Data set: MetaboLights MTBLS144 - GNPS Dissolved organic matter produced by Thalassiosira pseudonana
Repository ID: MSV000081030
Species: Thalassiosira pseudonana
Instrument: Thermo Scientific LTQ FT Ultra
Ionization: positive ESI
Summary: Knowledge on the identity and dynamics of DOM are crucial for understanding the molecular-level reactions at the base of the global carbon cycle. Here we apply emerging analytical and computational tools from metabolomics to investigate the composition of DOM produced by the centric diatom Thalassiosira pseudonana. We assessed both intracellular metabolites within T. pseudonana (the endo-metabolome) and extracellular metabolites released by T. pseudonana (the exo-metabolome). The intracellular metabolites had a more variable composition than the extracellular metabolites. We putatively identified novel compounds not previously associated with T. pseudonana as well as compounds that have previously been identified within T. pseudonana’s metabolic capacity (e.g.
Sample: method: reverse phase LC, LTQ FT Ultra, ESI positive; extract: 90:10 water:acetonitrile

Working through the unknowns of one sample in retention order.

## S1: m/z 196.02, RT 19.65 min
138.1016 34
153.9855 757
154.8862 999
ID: Likely inorganic or metal-containing ion. Confidence 0.65.

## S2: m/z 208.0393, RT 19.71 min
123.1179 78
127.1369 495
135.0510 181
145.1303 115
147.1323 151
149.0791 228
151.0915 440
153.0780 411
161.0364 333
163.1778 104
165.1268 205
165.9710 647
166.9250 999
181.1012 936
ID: Likely inorganic or metal-containing ion. A better scan would help confirm this. Confidence 0.78.

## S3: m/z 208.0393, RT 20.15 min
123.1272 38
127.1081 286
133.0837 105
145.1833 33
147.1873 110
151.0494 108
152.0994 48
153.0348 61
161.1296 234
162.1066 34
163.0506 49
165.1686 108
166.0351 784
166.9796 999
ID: Likely inorganic or metal-containing ion. A better scan would help confirm this. Confidence 0.78.

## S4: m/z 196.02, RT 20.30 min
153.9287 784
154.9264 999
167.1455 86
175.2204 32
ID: Likely inorganic or metal-containing ion. Confidence 0.80.

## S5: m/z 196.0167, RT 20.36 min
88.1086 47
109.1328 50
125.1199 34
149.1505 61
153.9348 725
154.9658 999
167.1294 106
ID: Likely inorganic or metal-containing ion. A better scan would help confirm this. Confidence 0.78.

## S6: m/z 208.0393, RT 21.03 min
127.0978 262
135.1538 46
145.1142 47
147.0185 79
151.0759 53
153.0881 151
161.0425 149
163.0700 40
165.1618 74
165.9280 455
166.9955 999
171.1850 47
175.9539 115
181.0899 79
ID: Likely inorganic or metal-containing ion. A better scan would help confirm this. Confidence 0.78.

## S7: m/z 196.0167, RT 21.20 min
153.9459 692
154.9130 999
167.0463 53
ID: Likely inorganic or metal-containing ion. Confidence 0.80.

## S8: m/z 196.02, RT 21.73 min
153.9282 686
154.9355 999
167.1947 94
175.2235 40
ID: Likely inorganic or metal-containing ion. Confidence 0.80.

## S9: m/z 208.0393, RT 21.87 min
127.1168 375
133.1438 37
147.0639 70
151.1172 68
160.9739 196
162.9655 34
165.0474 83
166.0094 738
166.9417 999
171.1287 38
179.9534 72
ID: Likely inorganic or metal-containing ion. A better scan would help confirm this. Confidence 0.73.

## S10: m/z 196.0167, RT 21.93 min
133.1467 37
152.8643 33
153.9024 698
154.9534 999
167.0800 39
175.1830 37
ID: Likely inorganic or metal-containing ion. A better scan would help confirm this. Confidence 0.73.

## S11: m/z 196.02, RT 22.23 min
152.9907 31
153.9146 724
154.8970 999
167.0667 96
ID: Likely inorganic or metal-containing ion. Confidence 0.80.

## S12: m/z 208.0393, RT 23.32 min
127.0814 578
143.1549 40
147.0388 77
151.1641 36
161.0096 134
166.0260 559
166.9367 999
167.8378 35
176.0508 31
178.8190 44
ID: Likely inorganic or metal-containing ion. A better scan would help confirm this. Confidence 0.76.

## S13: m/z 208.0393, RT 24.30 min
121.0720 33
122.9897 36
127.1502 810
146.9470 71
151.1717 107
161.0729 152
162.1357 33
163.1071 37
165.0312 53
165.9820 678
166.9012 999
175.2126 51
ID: Likely inorganic or metal-containing ion. A better scan would help confirm this. Confidence 0.68.

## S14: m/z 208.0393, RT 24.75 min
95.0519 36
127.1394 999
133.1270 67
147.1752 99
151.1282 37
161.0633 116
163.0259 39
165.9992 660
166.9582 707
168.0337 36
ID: Likely inorganic or metal-containing ion. A better scan would help confirm this. Confidence 0.76.

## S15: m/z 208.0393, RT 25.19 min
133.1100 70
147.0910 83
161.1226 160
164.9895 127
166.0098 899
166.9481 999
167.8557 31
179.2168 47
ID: Likely inorganic or metal-containing ion. A better scan would help confirm this. Confidence 0.78.

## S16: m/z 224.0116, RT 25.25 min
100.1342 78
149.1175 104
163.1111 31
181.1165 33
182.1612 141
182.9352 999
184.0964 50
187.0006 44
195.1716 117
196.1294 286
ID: Likely inorganic or metal-containing ion. A better scan would help confirm this. Confidence 0.75.

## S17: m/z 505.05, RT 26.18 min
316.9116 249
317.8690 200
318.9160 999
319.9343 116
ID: Likely inorganic or metal-containing ion. Confidence 0.80.

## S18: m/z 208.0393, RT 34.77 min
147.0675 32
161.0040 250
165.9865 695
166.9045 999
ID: Likely inorganic or metal-containing ion. A better scan would help confirm this. Confidence 0.77.
